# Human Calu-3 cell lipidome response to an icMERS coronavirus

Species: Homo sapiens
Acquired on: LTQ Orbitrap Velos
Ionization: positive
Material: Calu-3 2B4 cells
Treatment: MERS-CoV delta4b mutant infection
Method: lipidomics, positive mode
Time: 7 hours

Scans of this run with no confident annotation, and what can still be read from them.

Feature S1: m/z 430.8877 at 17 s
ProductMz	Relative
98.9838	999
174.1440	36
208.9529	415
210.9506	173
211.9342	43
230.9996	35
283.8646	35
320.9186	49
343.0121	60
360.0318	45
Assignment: Reads as inorganic or metal-containing ion.

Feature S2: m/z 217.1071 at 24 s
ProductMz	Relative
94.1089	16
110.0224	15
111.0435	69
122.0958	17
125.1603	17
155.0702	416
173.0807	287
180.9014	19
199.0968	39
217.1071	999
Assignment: Tentative composition C10H17O5+. The call may need more than this one scan.
Candidates, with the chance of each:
- bis(2-hydroxyethyl) hexanedioate, O=C(CCCCC(=O)OCCO)OCCO as [M+H-H2O]+, p=0.06
- Lactone G (AA-DEG), O=C1CCCCC(=O)OCCOCCO1 as [M+H]+, p=0.06
- 6-[2-(2-hydroxyethoxy)ethoxy]-6-oxohexanoic acid, O=C(O)CCCCC(=O)OCCOCCO as [M+H-H2O]+, p=0.04
- other, p=0.84
Annotated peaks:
- m/z 217.1071 precursor
- m/z 199.0968 C10H15O4+ (H2O lost)
- m/z 173.0807 C8H13O4+ (C2H4O lost)
- m/z 155.0702 C8H11O3+ (C2H6O2 lost)
- m/z 111.0435 C6H7O2+

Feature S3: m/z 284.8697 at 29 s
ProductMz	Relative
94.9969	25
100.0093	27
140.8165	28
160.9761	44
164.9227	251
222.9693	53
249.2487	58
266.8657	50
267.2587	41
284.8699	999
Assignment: Reads as inorganic or metal-containing ion.

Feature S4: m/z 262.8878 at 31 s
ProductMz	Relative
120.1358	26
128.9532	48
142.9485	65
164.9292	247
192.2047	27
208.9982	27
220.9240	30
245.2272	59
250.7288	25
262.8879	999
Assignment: Reads as inorganic or metal-containing ion.

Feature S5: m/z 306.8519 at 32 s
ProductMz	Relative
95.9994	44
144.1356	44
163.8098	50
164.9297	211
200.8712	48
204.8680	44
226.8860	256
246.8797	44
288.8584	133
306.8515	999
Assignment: Reads as inorganic or metal-containing ion. A better scan would help confirm this.

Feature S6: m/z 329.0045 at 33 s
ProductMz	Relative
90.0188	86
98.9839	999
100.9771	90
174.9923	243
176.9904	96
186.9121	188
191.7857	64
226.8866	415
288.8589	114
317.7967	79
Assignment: Reads as inorganic or metal-containing ion.

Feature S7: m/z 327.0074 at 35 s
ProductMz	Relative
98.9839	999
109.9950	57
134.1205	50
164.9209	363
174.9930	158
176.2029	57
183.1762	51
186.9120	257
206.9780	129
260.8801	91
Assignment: Tentative composition C9H19Cl3O4P+. Class: Organic phosphoric acids and derivatives.
Candidates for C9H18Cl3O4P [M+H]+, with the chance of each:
- Tris(1-chloro-2-propyl)phosphate, CC(CCl)OP(=O)(OC(C)CCl)OC(C)CCl, p=0.20
- other, p=0.80

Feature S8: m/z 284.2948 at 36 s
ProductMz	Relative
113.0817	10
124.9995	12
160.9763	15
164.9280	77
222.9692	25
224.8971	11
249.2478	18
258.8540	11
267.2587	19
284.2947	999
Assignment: Tentative composition C18H38NO+.

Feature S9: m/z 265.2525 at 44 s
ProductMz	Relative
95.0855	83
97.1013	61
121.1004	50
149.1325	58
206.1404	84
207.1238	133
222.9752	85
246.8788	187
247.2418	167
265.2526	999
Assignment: Composition C18H33O+; not identified further.

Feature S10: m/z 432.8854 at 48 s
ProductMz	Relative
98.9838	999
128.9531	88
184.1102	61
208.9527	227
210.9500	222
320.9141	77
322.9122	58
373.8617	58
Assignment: Reads as inorganic or metal-containing ion.

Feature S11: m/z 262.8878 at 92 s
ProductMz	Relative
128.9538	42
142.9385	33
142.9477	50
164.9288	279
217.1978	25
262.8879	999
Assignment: Reads as inorganic or metal-containing ion.

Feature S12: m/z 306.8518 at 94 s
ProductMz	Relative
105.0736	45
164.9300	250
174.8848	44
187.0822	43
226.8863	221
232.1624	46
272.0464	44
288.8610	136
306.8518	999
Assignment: Reads as inorganic or metal-containing ion. A better scan would help confirm this.

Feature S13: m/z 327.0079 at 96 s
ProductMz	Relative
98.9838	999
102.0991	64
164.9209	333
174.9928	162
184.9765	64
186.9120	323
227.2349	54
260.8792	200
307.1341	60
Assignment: Tentative composition C9H19Cl3O4P+.

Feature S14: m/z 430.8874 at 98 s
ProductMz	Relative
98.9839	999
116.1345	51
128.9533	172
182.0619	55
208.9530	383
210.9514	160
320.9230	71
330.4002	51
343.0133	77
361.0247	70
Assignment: Reads as inorganic or metal-containing ion.

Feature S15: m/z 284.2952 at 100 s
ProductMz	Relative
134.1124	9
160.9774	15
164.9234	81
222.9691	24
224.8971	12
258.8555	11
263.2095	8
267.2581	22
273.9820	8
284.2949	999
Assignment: Tentative composition C18H38NO+.

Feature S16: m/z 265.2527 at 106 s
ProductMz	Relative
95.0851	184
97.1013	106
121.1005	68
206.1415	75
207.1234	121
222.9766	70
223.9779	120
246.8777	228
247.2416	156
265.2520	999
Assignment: Composition C18H33O+; not identified further.

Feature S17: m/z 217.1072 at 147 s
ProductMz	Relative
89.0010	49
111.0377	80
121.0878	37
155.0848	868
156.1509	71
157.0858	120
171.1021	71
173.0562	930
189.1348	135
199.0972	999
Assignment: Precursor loses H2O to 199.0972, C2H4O2 to 157.0858. Fragments with one fitting formula: 171.1021 C9H15O3+, 157.0858 C8H13O3+, 155.0848 C12H11+.

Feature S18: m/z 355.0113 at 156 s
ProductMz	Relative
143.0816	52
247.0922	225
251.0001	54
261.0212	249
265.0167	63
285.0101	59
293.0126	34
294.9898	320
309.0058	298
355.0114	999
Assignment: Precursor loses CH2O2 to 309.0058, C2H4O2 to 294.9898. Formula candidates: C14H11O9S+ (score 0.53, explains 60%). The first would be C14H10O9S as [M+H]+. If C14H11O9S+: assigned ions: 309.0058 C13H9O7S+, 294.9898 C12H7O7S+, 293.0126 C13H9O6S+, 265.0167 C12H9O5S+, 251.0001 C11H7O5S+.

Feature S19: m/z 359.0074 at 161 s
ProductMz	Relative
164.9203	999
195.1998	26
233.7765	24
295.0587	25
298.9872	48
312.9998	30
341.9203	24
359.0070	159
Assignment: Reads as inorganic or metal-containing ion.

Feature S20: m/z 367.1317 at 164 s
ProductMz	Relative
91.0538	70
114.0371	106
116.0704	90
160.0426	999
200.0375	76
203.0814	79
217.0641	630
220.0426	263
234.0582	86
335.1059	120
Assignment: [M+H]+ of C17H22N2O5S, probably COC(=O)C(NC(=O)Cc1ccccc1)C1NC(C(=O)O)C(C)(C)S1.
Candidates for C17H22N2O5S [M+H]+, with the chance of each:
- COC(=O)C(NC(=O)Cc1ccccc1)C1NC(C(=O)O)C(C)(C)S1, p=0.72
- other, p=0.28
Annotated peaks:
- m/z 335.1059 C16H19N2O4S+ (CH4O lost)
- m/z 234.0582 C12H12NO2S+
- m/z 220.0426 C11H10NO2S+
- m/z 203.0814 C11H11N2O2+
- m/z 200.0375 C8H10NO3S+
- m/z 160.0426 C6H10NO2S+ (piece *C1NC(C(=O)O)C(C)(C)S1)
- m/z 116.0704 C5H10NO2+
- m/z 114.0371 C5H8NS+
- m/z 91.0538 C7H7+ benzyl/tropylium

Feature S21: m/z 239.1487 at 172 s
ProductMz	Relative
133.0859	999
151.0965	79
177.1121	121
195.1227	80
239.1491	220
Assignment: Tentatively pentaethylene glycol, OCCOCCOCCOCCOCCO (C10H22O6, [M+H]+). Class: Organooxygen compounds.
Candidates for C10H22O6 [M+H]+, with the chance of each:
- pentaethylene glycol, OCCOCCOCCOCCOCCO, p=0.68
- other, p=0.32
Annotated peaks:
- m/z 239.1491 precursor
- m/z 195.1227 C8H19O5+ (C2H4O lost)
- m/z 177.1121 C8H17O4+ (C2H6O2 lost)
- m/z 151.0965 C6H15O4+ (C4H8O2 lost)
- m/z 133.0859 C6H13O3+

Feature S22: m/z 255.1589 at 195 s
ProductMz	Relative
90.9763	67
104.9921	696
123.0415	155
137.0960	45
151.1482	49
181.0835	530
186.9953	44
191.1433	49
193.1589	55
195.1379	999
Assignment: Composition C14H23O4+; not identified further. A better scan would help confirm this.

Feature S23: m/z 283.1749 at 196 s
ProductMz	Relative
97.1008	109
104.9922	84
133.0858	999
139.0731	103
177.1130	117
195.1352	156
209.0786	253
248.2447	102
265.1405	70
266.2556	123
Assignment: Tentatively Hexaethylene glycol, OCCOCCOCCOCCOCCOCCO (C12H26O7, [M+H]+).
Candidates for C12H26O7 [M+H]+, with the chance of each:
- Hexaethylene glycol, OCCOCCOCCOCCOCCOCCO, p=0.56
- other, p=0.44
Annotated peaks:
- m/z 177.1130 C8H17O4+
- m/z 133.0858 C6H13O3+
- m/z 97.1008 C7H13+

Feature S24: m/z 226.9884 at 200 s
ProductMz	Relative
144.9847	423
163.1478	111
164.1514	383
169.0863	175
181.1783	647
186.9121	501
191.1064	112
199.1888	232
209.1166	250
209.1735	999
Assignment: Probably not a sample metabolite as such: salt cluster ion, C4H7O5Na4+. A better scan would help confirm this.

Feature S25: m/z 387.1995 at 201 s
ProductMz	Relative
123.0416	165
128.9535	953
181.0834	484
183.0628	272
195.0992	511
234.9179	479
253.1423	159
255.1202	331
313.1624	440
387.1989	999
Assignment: Ion C17H32NaO8+, likely [M+Na]+ of C17H32O8; structure open. A better scan would help confirm this.
Annotated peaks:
- m/z 387.1989 precursor
- m/z 313.1624 C14H26NaO6+ (C3H6O2 lost)
- m/z 255.1202 C11H20NaO5+
- m/z 253.1423 C14H21O4+
- m/z 195.0992 C9H16NaO3+
- m/z 183.0628 C7H12NaO4+
- m/z 181.0834 C8H14NaO3+
- m/z 123.0416 C5H8NaO2+

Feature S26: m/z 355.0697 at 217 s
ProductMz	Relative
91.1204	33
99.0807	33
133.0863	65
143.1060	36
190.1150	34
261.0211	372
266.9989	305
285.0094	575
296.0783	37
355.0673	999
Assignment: Reads as siloxane background ion.

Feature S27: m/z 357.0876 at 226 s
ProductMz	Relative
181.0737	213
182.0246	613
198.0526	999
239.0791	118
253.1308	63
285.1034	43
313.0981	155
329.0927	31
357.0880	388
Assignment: Likely Penicillin G, CC1(C)SC2C(NC(=O)Cc3ccccc3)C(=O)N2C1C(=O)O or a close isomer (C16H18N2O4S, [M+Na]+).
Candidates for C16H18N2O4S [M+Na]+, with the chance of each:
- Penicillin G, CC1(C)SC2C(NC(=O)Cc3ccccc3)C(=O)N2C1C(=O)O, p=0.89
- other, p=0.11
Annotated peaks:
- m/z 357.0880 precursor
- m/z 313.0981 C15H18N2NaO2S+ (CO2 lost)
- m/z 285.1034 C14H18N2NaOS+ (C2O3 lost)
- m/z 253.1308 C14H18N2NaO+
- m/z 239.0791 C12H12N2NaO2+
- m/z 198.0526 C10H9NNaO2+
- m/z 182.0246 C6H9NNaO2S+
- m/z 181.0737 C10H10N2Na+

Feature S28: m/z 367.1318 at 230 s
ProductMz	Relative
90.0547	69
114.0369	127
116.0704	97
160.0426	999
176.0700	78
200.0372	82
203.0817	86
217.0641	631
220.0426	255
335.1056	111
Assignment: [M+H]+ of C17H22N2O5S, probably COC(=O)C(NC(=O)Cc1ccccc1)C1NC(C(=O)O)C(C)(C)S1.
Candidates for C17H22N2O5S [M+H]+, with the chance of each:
- COC(=O)C(NC(=O)Cc1ccccc1)C1NC(C(=O)O)C(C)(C)S1, p=0.72
- other, p=0.28
Annotated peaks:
- m/z 335.1056 C16H19N2O4S+ (CH4O lost)
- m/z 220.0426 C11H10NO2S+
- m/z 203.0817 C11H11N2O2+
- m/z 200.0372 C8H10NO3S+
- m/z 176.0700 C10H10NO2+
- m/z 160.0426 C6H10NO2S+ (piece *C1NC(C(=O)O)C(C)(C)S1)
- m/z 116.0704 C5H10NO2+
- m/z 114.0369 C5H8NS+
- m/z 90.0547 C3H8NO2+

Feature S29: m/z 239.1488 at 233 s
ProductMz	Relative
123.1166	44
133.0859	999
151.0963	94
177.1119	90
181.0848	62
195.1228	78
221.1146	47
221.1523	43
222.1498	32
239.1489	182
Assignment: [M+H]+ of C10H22O6, probably pentaethylene glycol, OCCOCCOCCOCCOCCO. Class: Organooxygen compounds.
Candidates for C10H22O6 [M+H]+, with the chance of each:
- pentaethylene glycol, OCCOCCOCCOCCOCCO, p=0.76
- other, p=0.24
Annotated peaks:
- m/z 239.1489 precursor
- m/z 195.1228 C8H19O5+ (C2H4O lost)
- m/z 177.1119 C8H17O4+ (piece *CCOCCOCCOCCO)
- m/z 151.0963 C6H15O4+ (piece *OCCOCCOCCO)
- m/z 133.0859 C6H13O3+ (piece *CCOCCOCCO)
- m/z 123.1166 C9H15+

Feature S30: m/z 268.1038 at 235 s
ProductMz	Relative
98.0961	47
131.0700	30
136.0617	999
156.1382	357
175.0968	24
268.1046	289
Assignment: [M+H]+ of C10H13N5O4; a weak lead is Adenosine, Nc1ncnc2c1ncn2C1OC(CO)C(O)C1O or something close to it.
Candidates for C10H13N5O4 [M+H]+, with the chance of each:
- Adenosine, Nc1ncnc2c1ncn2C1OC(CO)C(O)C1O, p=0.49
- other, p=0.51
Annotated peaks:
- m/z 268.1046 precursor
- m/z 136.0617 C5H6N5+
- m/z 98.0961 C6H12N+

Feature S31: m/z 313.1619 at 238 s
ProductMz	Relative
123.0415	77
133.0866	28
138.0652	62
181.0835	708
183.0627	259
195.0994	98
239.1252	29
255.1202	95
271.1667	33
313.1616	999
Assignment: Ion C14H26NaO6+, likely [M+Na]+ of C14H26O6; structure open.
Annotated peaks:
- m/z 313.1616 precursor
- m/z 255.1202 C11H20NaO5+ (C3H6O lost)
- m/z 239.1252 C11H20NaO4+ (C3H6O2 lost)
- m/z 195.0994 C9H16NaO3+
- m/z 183.0627 C7H12NaO4+
- m/z 181.0835 C8H14NaO3+
- m/z 123.0415 C5H8NaO2+

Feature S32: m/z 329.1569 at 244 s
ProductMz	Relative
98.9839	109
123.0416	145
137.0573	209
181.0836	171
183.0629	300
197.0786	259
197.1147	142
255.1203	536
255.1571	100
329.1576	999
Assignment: Precursor loses C2H2O3 to 255.1571, C5H8O4 to 197.1147. Formula candidates: C14H26NaO7+ (score 0.17, explains 100%).

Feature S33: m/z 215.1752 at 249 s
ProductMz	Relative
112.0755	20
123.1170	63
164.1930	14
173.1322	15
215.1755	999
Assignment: Tentative composition C11H23N2O2+.
Annotated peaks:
- m/z 215.1755 precursor
- m/z 123.1170 C9H15+ (C2H8N2O2 lost)
- m/z 112.0755 C6H10NO+

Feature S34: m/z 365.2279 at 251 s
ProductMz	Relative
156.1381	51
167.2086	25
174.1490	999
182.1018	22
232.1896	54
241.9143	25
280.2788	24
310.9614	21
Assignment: Formula candidates: C16H33N2O7+ (score 0.71, explains 72%). If C16H33N2O7+: fragments: 232.1896 C12H26NO3+, 174.1490 C9H20NO2+, 156.1381 C9H18NO+.
